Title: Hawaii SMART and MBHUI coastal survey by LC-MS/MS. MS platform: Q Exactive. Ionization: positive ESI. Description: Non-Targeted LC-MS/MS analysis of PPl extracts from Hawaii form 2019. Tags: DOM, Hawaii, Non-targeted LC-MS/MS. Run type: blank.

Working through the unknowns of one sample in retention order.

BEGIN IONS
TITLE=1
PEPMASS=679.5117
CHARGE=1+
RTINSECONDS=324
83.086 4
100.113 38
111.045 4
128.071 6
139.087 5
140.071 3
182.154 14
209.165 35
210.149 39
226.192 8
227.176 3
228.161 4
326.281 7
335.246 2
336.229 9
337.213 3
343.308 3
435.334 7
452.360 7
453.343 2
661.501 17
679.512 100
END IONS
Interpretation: [M+H]+ of C36H66N6O6; a weak lead is O=C1CCCCC(=O)NCCCCCCNC(=O)CCCCC(=O)NCCCCCCNC(=O)CCCCC(=O)NCCCCCCN1 or something close to it. Likely class: Lactams. (p = 0.51).
Chance of each structure for C36H66N6O6 [M+H]+: O=C1CCCCC(=O)NCCCCCCNC(=O)CCCCC(=O)NCCCCCCNC(=O)CCCCC(=O)NCCCCCCN1: 0.35; something else: 0.65
Annotated peaks: 83.086: C6H11+; 100.113: C6H14N+; 111.045: C6H7O2+; 128.071: C6H10NO2+; 139.087: C7H11N2O+; 140.071: C7H10NO2+; 182.154: C11H20NO+; 209.165: C12H21N2O+; 210.149: C12H20NO2+; 226.192: C12H24N3O+; 227.176: C12H23N2O2+; 228.161: C12H22NO3+; 326.281: C18H36N3O2+; 336.229: C18H30N3O3+; 337.213: C18H29N2O4+; 343.308: C18H39N4O2+; 435.334: C24H43N4O3+; 452.360: C24H46N5O3+; 679.512: precursor

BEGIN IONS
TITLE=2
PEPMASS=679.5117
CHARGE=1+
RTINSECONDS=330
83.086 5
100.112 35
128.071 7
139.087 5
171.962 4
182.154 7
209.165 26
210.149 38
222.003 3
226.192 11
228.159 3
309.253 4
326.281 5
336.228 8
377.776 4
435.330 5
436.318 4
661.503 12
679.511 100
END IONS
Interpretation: [M+H]+ of C36H66N6O6; a weak lead is O=C1CCCCC(=O)NCCCCCCNC(=O)CCCCC(=O)NCCCCCCNC(=O)CCCCC(=O)NCCCCCCN1 or something close to it. Likely class: Lactams. (p = 0.51).
Chance of each structure for C36H66N6O6 [M+H]+: O=C1CCCCC(=O)NCCCCCCNC(=O)CCCCC(=O)NCCCCCCNC(=O)CCCCC(=O)NCCCCCCN1: 0.35; something else: 0.65
Annotated peaks: 83.086: C6H11+; 100.112: C6H14N+; 128.071: C6H10NO2+; 139.087: C7H11N2O+; 182.154: C11H20NO+; 209.165: C12H21N2O+; 210.149: C12H20NO2+; 226.192: C12H24N3O+; 309.253: C16H31N5O+•; 326.281: C18H36N3O2+; 336.228: C18H30N3O3+; 435.330: C19H43N6O5+; 436.318: C24H42N3O4+; 661.503: C36H65N6O5+ (loss of H2O); 679.511: precursor

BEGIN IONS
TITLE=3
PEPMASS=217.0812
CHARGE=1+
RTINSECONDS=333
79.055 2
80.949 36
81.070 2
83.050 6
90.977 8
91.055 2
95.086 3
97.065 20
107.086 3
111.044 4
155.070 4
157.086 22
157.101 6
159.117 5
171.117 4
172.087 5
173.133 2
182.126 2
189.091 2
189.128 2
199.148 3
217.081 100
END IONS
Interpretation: Small ions: 111.044 C6H7O2+, 91.055 C7H7+, 83.050 C5H7O+, 79.055 C6H7+.

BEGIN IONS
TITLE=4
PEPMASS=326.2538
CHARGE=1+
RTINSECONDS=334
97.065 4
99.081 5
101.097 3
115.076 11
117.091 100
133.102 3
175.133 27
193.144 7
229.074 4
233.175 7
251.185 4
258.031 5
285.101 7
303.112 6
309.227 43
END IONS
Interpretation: [M+NH4]+ of C15H32O6; a weak lead is PPG (5), CC(O)COC(C)COC(C)COC(C)COC(C)CO or something close to it. Likely class: Organooxygen compounds. (p = 0.56).
Chance of each structure for C15H32O6 [M+NH4]+: PPG (5), CC(O)COC(C)COC(C)COC(C)COC(C)CO: 0.33; OCCCOCCCOCCCOCCCOCCCO: 0.22; CC(O)COCC(C)OCC(C)OCC(C)OCC(C)O (in silico): 0.06; CC(O)COC(C)COCC(C)OCC(C)OCC(C)O: 0.04; CC(O)COCC(C)OC(C)COCC(C)OC(C)CO: 0.03; something else: 0.32
Annotated peaks: 99.081: C6H11O+; 115.076: C6H11O2+; 117.091: C6H13O2+; 175.133: C9H19O3+; 193.144: C9H21O4+; 233.175: C12H25O4+ (loss of C3H11NO2)

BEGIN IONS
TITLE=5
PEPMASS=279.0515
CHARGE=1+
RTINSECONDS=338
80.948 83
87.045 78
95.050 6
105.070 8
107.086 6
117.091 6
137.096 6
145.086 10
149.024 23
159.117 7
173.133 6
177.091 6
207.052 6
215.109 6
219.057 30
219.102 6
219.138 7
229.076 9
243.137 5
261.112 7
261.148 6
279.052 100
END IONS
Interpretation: Small ions: 137.096 C9H13O+, 117.091 C6H13O2+, 105.070 C8H9+, 95.050 C6H7O+.

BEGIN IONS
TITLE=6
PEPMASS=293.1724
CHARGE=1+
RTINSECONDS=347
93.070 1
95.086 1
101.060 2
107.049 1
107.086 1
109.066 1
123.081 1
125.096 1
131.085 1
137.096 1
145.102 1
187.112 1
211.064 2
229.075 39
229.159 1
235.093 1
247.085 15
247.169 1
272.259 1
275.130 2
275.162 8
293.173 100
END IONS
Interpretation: Ion formula probably C15H26NaO4+. A better scan would help confirm this.

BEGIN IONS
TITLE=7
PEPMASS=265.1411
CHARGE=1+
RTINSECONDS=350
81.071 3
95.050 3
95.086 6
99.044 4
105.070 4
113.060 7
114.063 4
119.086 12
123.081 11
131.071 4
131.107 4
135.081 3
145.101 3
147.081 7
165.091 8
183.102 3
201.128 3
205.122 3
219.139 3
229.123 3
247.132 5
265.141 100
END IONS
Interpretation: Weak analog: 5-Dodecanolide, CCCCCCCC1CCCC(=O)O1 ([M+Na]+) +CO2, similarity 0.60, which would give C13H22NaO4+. Tentative formulas, best first: C13H22NaO4+ (74% of fragment height). Mass differences fit H2O to 247.132. Small ions: 131.107 C7H15O2+, 131.071 C6H11O3+, 123.081 C8H11O+, 113.060 C6H9O2+, 99.044 C5H7O2+, 95.086 C7H11+, 95.050 C6H7O+, 81.071 C6H9+.

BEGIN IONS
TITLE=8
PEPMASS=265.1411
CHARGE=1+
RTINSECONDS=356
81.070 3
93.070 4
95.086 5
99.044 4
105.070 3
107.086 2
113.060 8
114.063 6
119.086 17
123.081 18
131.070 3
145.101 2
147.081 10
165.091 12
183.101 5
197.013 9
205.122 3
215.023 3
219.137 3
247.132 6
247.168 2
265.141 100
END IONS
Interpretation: Ion formula probably C13H22NaO4+. The call may need more than this one scan. (p = 0.54).
Annotated peaks: 81.070: C6H9+; 93.070: C7H9+; 95.086: C7H11+; 99.044: C5H7O2+; 105.070: C8H9+; 107.086: C8H11+; 113.060: C6H9O2+; 119.086: C9H11+; 123.081: C8H11O+; 131.070: C6H11O3+; 145.101: C11H13+; 147.081: C10H11O+; 165.091: C10H13O2+; 183.101: C10H15O3+ (loss of C3H7NaO); 205.122: C13H17O2+ (loss of H5NaO2); 219.137: C12H20NaO2+ (loss of CH2O2); 247.132: C13H20NaO3+ (loss of H2O); 265.141: precursor

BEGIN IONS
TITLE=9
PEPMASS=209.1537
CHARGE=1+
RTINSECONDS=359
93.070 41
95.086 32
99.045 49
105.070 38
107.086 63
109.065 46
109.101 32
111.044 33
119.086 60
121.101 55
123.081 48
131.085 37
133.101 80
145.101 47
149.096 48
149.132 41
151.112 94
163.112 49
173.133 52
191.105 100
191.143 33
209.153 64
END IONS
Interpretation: Composition C13H21O2+; not identified further. (p = 1.00).
Annotated peaks: 93.070: C7H9+; 95.086: C7H11+; 99.045: C5H7O2+; 105.070: C8H9+; 107.086: C8H11+; 109.065: C7H9O+; 109.101: C8H13+; 111.044: C6H7O2+ (loss of C7H14); 119.086: C9H11+ (loss of C4H10O2); 121.101: C9H13+ (loss of C4H8O2); 123.081: C8H11O+ (loss of C5H10O); 131.085: C10H11+ (loss of C3H10O2); 133.101: C10H13+ (loss of C3H8O2); 145.101: C11H13+ (loss of C2H8O2); 149.096: C10H13O+ (loss of C3H8O); 149.132: C11H17+ (loss of C2H4O2); 151.112: C10H15O+ (loss of C3H6O); 163.112: C11H15O+ (loss of C2H6O); 173.133: C13H17+ (loss of 2 H2O); 191.143: C13H19O+ (loss of H2O); 209.153: precursor

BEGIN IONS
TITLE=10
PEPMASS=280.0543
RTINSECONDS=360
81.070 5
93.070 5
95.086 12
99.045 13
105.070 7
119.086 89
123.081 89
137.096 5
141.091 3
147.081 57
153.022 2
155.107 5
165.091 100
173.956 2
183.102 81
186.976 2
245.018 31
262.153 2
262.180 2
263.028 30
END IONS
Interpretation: Likely formula C10H15BrO3 ([M+NH4]+, ion C10H19BrNO3+). (p = 0.91).
Annotated peaks: 81.070: C6H9+; 93.070: C7H9+; 95.086: C7H11+; 99.045: C5H7O2+; 105.070: C8H9+; 119.086: C9H11+; 123.081: C8H11O+; 137.096: C9H13O+; 147.081: C10H11O+; 155.107: C9H15O2+; 245.018: C10H14BrO2+ (loss of H2O + NH3); 263.028: C10H16BrO3+ (loss of NH3)

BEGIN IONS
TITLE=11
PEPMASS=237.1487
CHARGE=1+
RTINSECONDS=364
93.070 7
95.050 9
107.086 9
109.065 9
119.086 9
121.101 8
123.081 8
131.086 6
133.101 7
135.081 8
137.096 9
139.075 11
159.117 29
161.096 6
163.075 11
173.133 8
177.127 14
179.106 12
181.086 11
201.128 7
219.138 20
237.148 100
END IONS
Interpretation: Likely formula C14H20O3 ([M+H]+, ion C14H21O3+). (p = 0.84).
Chance of each structure for C14H20O3 [M+H]+: CC(=O)C=C(C)C12OOC(C=C1C)CC2(C)C: 0.39; CC(=O)C=C(C)C12OC1(C)C1OC1CC2(C)C: 0.07; CC(=O)C=CC12OC1(C)C1(CCC2(C)C)CO1: 0.05; something else: 0.49
Annotated peaks: 93.070: C7H9+; 95.050: C6H7O+; 107.086: C8H11+; 109.065: C7H9O+; 119.086: C9H11+; 121.101: C9H13+; 123.081: C8H11O+; 131.086: C10H11+; 133.101: C10H13+; 135.081: C9H11O+; 137.096: C9H13O+; 139.075: C8H11O2+ (loss of C6H10O); 159.117: C12H15+ (loss of C2H6O3); 161.096: C11H13O+ (loss of C3H8O2); 163.075: C10H11O2+ (loss of C4H10O); 173.133: C13H17+ (loss of CH2O2 + H2O); 177.127: C12H17O+ (loss of C2H4O2); 181.086: C10H13O3+ (loss of C4H8); 201.128: C14H17O+ (loss of 2 H2O); 219.138: C14H19O2+ (loss of H2O); 237.148: precursor

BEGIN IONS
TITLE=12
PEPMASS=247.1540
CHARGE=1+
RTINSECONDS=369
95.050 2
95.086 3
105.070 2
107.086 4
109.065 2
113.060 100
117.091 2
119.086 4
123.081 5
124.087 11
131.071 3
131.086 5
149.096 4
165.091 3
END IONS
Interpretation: Likely formula C12H22O5 ([M+H]+, ion C12H23O5+). (p = 0.76).
Annotated peaks: 107.086: C8H11+; 113.060: C6H9O2+; 123.081: C8H11O+; 131.086: C10H11+

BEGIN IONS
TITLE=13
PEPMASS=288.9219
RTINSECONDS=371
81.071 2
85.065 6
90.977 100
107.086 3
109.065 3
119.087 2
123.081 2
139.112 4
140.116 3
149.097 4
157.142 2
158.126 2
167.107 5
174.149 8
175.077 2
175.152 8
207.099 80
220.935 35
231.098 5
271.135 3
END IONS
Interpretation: Small ions: 85.065 C5H9O+.

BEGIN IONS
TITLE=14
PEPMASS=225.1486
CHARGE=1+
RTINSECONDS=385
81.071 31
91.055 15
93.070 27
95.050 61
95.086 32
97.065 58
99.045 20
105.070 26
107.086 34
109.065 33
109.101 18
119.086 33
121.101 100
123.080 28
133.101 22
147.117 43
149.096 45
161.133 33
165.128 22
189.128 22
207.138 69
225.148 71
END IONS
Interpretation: Likely formula C13H20O3 ([M+H]+, ion C13H21O3+). (p = 0.88).
Annotated peaks: 81.071: C6H9+; 91.055: C7H7+; 93.070: C7H9+; 95.050: C6H7O+; 95.086: C7H11+; 97.065: C6H9O+; 99.045: C5H7O2+; 105.070: C8H9+; 107.086: C8H11+; 109.065: C7H9O+; 109.101: C8H13+; 119.086: C9H11+; 121.101: C9H13+; 123.080: C8H11O+; 133.101: C10H13+ (loss of C3H8O3); 147.117: C11H15+ (loss of C2H6O3); 149.096: C10H13O+ (loss of C3H8O2); 161.133: C12H17+ (loss of CH2O2 + H2O); 165.128: C11H17O+ (loss of C2H4O2); 189.128: C13H17O+ (loss of 2 H2O); 225.148: precursor

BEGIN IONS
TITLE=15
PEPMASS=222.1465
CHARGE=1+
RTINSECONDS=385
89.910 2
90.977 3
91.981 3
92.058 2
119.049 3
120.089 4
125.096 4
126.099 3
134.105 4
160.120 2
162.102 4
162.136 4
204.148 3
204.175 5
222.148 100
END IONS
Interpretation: Composition C11H21NNaO2+; not identified further. This ion alone may not settle the call.
